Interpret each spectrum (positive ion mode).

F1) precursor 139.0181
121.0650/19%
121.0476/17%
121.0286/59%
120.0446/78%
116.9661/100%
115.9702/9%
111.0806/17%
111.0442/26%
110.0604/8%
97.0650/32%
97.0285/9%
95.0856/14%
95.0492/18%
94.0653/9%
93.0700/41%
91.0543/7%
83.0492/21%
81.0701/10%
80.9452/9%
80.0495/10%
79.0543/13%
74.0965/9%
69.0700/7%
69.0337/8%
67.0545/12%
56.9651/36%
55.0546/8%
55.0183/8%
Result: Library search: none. No formula scored well. Elutes at 153 s.

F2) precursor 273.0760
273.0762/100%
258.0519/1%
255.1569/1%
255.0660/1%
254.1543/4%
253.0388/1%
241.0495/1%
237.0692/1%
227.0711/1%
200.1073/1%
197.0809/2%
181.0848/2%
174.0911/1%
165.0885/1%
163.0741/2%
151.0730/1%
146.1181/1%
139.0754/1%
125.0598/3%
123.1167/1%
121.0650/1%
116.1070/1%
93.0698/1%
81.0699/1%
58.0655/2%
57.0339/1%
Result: Tentative composition C15H13O5+. Elutes at 158 s.

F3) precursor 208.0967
208.0958/100% C11H14NO3+ (precursor)
191.0686/7%
189.0545/7%
180.1017/13% C10H14NO2+
176.0708/42% C10H10NO2+
161.0961/9%
158.0600/8% C10H8NO+
151.0392/9% C8H7O3+
149.0962/8% C10H13O+
149.0235/18% C8H5O3+
148.0756/21% C9H10NO+
148.0394/31% C8H6NO2+
143.9969/20%
138.0634/8%
137.0599/84% C8H9O2+
135.0443/20% C8H7O2+
133.0651/13% C9H9O+
131.9744/31%
131.0856/8% C10H11+
124.0734/12%
120.0810/17% C8H10N+
113.9638/47%
108.0445/12% C6H6NO+
107.0493/7% C7H7O+
102.9704/9%
101.0599/7% C5H9O2+
93.0700/7% C7H9+
84.9598/36%
Result: Ion C11H14NO3+, likely [M+H]+ of C11H13NO3; structure open. This scan alone may not settle the call. Elutes at 154 s.

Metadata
Species: Alternaria
Acquired on: Q Exactive
Time: 3 weeks
Extract: ethyl acetate
Method: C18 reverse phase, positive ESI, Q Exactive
Material: fungal culture extract
Dataset: Chemical and Genetic Fungal Diversity
